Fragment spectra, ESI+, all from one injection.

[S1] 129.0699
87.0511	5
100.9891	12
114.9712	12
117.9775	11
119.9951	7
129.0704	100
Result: Best ion formula, uncertain: C10H9+. Observed at 3.1 min.

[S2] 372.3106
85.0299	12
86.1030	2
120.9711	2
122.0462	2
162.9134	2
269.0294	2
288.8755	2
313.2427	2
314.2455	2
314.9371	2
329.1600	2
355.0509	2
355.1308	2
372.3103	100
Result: Best ion formula, uncertain: C21H42NO4+. Observed at 3.9 min.

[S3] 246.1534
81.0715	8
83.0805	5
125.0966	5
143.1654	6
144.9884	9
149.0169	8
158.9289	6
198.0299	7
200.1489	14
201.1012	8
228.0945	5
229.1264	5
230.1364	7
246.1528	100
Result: Best ion formula, uncertain: C12H24NO2S+. A better scan would help confirm this. Observed at 2.8 min.

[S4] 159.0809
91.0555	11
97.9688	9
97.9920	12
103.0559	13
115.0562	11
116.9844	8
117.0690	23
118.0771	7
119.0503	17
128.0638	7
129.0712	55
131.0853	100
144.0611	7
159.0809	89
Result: Ion C11H11O+, likely [M+H]+ of C11H10O; structure open. A better scan would help confirm this. Observed at 2.2 min.
Possible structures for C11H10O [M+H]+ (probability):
- 2-naphthalenemethanol, OCc1ccc2ccccc2c1 0.18
- not listed 0.82
Fragment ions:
- m/z 117.0690 C9H9+ (loss of C2H2O)
- m/z 131.0853 C10H11+ (loss of CO)
- m/z 159.0809 C11H11O+ precursor

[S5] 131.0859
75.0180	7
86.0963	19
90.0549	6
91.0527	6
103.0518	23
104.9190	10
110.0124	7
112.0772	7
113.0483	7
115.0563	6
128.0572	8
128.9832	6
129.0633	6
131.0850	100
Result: Unassigned. Observed at 2.3 min.

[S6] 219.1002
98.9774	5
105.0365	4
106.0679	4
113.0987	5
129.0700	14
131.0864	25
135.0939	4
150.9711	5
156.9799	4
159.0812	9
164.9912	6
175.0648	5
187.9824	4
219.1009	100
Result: Best ion formula, uncertain: C13H15O3+. A better scan would help confirm this. Observed at 2.3 min.

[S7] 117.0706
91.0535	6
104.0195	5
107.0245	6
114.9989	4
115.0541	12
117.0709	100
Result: Best ion formula, uncertain: C9H9+. Observed at 2.3 min.

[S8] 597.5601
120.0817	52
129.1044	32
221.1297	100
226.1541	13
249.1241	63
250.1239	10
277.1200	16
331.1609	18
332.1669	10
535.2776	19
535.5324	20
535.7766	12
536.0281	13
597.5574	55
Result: Small ions: 120.0817 C8H10N+. Possible markers: 120.0817 (phenylalanine immonium). Tentative formulas, best first: C36H73N2O4+ (61% of fragment height). Observed at 2.2 min.

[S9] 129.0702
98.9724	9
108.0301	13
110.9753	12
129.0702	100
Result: Best ion formula, uncertain: C10H9+. A better scan would help confirm this. Observed at 2.7 min.

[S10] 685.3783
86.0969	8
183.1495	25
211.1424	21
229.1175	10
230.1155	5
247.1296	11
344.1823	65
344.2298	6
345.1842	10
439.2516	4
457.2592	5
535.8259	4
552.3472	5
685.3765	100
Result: Best ion formula, uncertain: C31H53N6O11+. Observed at 2.2 min.
Possible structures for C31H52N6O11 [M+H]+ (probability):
- CCC(C)C(NC(=O)C(N)CC(=O)O)C(=O)NC(C(=O)NC(C(=O)N1CCCC1C(=O)NC(CC(=O)O)C(=O)O)C(C)CC)C(C)CC 0.10
- CC(C)CC(NC(=O)C(N)CC(=O)O)C(=O)NC(CC(C)C)C(=O)N1CCCC1C(=O)NC(CCCCNC(=O)CCC(=O)O)C(=O)O (in silico) 0.05
- CCC(C)C(NC(=O)C(N)CCC(=O)O)C(=O)NC(CC(=O)O)C(=O)NC(CC(C)C)C(=O)N1CCCC1C(=O)NC(C(=O)O)C(C)C 0.05
- not listed 0.80
Fragment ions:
- m/z 86.0969 C5H12N+
- m/z 183.1495 C10H19N2O+
- m/z 552.3472 C25H50N3O10+
- m/z 685.3765 C31H53N6O11+ precursor

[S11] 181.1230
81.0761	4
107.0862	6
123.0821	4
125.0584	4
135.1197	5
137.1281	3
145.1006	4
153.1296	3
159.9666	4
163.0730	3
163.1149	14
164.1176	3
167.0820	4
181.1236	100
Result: Composition C11H17O2+; not identified further. Observed at 2.9 min.

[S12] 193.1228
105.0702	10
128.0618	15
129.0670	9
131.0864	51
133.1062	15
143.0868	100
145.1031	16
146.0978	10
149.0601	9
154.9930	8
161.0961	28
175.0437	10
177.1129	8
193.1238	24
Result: Composition C12H17O2+; not identified further. A better scan would help confirm this. Observed at 2.7 min.

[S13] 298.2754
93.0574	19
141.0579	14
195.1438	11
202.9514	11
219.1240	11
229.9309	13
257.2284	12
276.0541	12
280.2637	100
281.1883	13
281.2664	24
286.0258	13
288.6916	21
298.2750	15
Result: Best ion formula, uncertain: C18H36NO2+. Observed at 3.4 min.

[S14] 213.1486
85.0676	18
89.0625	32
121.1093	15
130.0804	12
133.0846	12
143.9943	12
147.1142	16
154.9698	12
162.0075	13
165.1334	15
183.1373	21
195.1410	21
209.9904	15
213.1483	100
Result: Best ion formula, uncertain: C12H21O3+. Observed at 2.4 min.

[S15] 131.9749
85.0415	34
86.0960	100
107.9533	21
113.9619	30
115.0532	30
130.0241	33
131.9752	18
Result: Reads as iron adduct ion (FeC2H6NO2+). A better scan would help confirm this. Observed at 2.7 min.

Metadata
Organism: Mus musculus
Mass spectrometer: maXis
Study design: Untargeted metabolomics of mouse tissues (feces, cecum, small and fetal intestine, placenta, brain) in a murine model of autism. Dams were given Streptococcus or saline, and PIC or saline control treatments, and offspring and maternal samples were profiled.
Title: CalTech murine model autism study
